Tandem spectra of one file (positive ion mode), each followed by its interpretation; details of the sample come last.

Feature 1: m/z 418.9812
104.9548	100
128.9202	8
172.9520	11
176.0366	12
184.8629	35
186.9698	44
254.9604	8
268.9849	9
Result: Reads as inorganic or metal-containing ion. It comes off at 387 s.

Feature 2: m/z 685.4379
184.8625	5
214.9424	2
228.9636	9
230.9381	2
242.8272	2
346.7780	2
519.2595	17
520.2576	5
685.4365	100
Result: The ion is C42H63NaO4P+. Another ion of the same compound would help confirm this. It comes off at 389 s.

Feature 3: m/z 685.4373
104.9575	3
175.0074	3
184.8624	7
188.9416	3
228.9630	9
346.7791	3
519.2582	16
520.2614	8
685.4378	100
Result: The ion is C42H63NaO4P+. Another ion of the same compound would help confirm this. It comes off at 390 s.

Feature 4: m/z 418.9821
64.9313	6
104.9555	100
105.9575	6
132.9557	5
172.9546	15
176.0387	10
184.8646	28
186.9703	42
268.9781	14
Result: Reads as inorganic or metal-containing ion. It comes off at 391 s.

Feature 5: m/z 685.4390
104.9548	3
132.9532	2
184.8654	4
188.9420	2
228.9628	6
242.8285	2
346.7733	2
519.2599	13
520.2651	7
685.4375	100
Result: Best ion formula, uncertain: C42H63NaO4P+. Another ion of the same compound would help confirm this. It comes off at 392 s.

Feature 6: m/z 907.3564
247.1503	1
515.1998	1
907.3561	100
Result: Best ion formula, uncertain: C42H60NaO20+. This scan alone may not settle the call. It comes off at 394 s.

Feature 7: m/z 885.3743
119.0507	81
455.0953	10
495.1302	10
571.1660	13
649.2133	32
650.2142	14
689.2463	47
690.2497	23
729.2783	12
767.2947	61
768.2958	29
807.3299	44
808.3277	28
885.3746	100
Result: Best ion formula, uncertain: C42H61O20+. Another ion of the same compound would help confirm this. It comes off at 394 s.
Peak formulas, by exact mass: m/z 455.0953 C23H19O10+ | m/z 571.1660 C25H31O15+ | m/z 649.2133 C31H37O15+ | m/z 689.2463 C27H45O20+ | m/z 729.2783 C30H49O20+ | m/z 807.3299 C36H55O20+ | m/z 885.3746 C42H61O20+ precursor

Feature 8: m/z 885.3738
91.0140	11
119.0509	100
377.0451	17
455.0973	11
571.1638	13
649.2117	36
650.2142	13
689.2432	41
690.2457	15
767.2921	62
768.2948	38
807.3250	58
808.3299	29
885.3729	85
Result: Best ion formula, uncertain: C42H61O20+. Another ion of the same compound would help confirm this. It comes off at 397 s.
Peak formulas, by exact mass: m/z 455.0973 C23H19O10+ | m/z 571.1638 C25H31O15+ | m/z 649.2117 C31H37O15+ | m/z 767.2921 C40H47O15+ | m/z 768.2948 C40H48O15+• | m/z 807.3250 C36H55O20+ | m/z 885.3729 C42H61O20+ precursor

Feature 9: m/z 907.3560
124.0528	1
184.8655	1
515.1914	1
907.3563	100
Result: Best ion formula, uncertain: C42H60NaO20+. This scan alone may not settle the call. It comes off at 398 s.
Peak formulas, by exact mass: m/z 124.0528 C7H8O2+• | m/z 907.3563 C42H60NaO20+ precursor

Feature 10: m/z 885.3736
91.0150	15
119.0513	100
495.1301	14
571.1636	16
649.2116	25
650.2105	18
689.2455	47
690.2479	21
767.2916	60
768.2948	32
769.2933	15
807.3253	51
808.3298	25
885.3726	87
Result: Best ion formula, uncertain: C42H61O20+. Another ion of the same compound would help confirm this. It comes off at 399 s.

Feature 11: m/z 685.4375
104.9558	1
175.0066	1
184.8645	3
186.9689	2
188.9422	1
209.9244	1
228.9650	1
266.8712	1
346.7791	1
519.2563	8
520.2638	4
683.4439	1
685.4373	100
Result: Best ion formula, uncertain: C42H63NaO4P+. Another ion of the same compound would help confirm this. It comes off at 412 s.

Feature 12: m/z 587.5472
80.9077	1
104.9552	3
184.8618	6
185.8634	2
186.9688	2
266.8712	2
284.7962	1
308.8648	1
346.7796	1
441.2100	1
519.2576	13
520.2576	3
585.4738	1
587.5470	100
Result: Reads as inorganic or metal-containing ion. This scan alone may not settle the call. It comes off at 415 s.

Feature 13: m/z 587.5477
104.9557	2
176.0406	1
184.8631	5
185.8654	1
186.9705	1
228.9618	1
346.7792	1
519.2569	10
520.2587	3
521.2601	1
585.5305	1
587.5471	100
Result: Reads as inorganic or metal-containing ion. This scan alone may not settle the call. It comes off at 418 s.

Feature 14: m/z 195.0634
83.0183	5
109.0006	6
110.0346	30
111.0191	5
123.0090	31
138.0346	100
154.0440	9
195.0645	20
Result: Small ions: 110.0346 C4H4N3O+. Formula: undetermined. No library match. It comes off at 435 s.

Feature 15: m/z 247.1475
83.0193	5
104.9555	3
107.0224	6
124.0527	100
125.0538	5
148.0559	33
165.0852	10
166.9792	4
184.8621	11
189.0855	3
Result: Candidate ion formulas, none certain: C11H23N2O2S+ 0.25. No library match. It comes off at 438 s.

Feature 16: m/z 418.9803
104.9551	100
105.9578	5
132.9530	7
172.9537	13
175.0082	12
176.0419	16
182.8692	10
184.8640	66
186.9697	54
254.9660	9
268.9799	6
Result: Reads as inorganic or metal-containing ion. It comes off at 442 s.

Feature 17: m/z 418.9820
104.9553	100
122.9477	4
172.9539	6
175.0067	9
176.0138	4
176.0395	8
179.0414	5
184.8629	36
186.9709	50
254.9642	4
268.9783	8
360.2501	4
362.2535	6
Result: Reads as inorganic or metal-containing ion. It comes off at 465 s.

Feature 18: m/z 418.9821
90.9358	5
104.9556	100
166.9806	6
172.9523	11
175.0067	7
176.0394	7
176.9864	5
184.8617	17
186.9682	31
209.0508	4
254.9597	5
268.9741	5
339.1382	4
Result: Reads as inorganic or metal-containing ion. It comes off at 468 s.

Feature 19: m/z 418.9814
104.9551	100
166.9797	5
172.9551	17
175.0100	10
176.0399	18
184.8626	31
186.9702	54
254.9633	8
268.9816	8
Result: Reads as inorganic or metal-containing ion. It comes off at 478 s.

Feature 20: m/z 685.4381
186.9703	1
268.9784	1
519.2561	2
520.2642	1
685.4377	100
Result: Best ion formula, uncertain: C42H63NaO4P+. Another ion of the same compound would help confirm this. It comes off at 483 s.

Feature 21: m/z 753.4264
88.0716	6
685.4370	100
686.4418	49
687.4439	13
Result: Candidate ion formulas, none certain: C40H67O9P2+ 0.11. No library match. It comes off at 500 s.

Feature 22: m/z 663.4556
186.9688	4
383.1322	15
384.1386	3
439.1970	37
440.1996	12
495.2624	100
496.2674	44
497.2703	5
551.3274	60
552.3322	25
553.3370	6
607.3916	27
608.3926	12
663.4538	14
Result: Best ion formula, uncertain: C42H64O4P+. This spectrum alone may not be enough to confirm it. It comes off at 503 s.

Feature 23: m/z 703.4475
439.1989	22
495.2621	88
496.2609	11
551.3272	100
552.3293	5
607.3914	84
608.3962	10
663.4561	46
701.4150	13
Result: Best ion formula, uncertain: C42H65NaO5P+. It comes off at 504 s.
Peak formulas, by exact mass: m/z 439.1989 C24H33NaO4P+ | m/z 495.2621 C28H41NaO4P+ | m/z 663.4561 C42H64O4P+

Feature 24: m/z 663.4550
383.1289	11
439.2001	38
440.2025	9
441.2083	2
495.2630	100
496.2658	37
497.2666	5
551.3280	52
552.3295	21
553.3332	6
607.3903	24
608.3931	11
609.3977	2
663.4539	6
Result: Best ion formula, uncertain: C42H64O4P+. This spectrum alone may not be enough to confirm it. It comes off at 505 s.

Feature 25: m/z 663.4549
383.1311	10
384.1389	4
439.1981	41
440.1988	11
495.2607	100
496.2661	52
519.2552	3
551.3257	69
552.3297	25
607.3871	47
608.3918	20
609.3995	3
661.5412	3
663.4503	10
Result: Best ion formula, uncertain: C42H64O4P+. This spectrum alone may not be enough to confirm it. Some main peaks are unassigned, so the spectrum may be mixed. It comes off at 506 s.

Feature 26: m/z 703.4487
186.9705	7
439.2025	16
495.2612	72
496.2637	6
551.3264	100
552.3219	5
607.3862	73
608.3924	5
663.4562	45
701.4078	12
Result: Best ion formula, uncertain: C42H65NaO5P+. It comes off at 507 s.
Peak formulas, by exact mass: m/z 495.2612 C28H41NaO4P+ | m/z 607.3862 C36H57NaO4P+ | m/z 663.4562 C42H64O4P+

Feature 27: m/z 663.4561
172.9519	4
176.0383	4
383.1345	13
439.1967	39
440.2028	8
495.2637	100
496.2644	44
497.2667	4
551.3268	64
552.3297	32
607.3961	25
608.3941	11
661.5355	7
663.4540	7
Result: Best ion formula, uncertain: C42H64O4P+. This spectrum alone may not be enough to confirm it. It comes off at 508 s.

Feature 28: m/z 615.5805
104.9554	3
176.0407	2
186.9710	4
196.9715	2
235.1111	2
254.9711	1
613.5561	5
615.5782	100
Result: Reads as inorganic or metal-containing ion. It comes off at 526 s.

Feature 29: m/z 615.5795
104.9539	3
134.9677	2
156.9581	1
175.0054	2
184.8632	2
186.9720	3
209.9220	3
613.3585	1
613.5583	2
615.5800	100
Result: Reads as inorganic or metal-containing ion. It comes off at 529 s.

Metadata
Organism: Paenibacillus
Acquired on: impact HD
Material: bacterial culture extract
Treatment: coffee extract
Time: 96 h
Medium: BHI
Study: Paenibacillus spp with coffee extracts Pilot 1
Keywords: Paenibacillus, Coffee
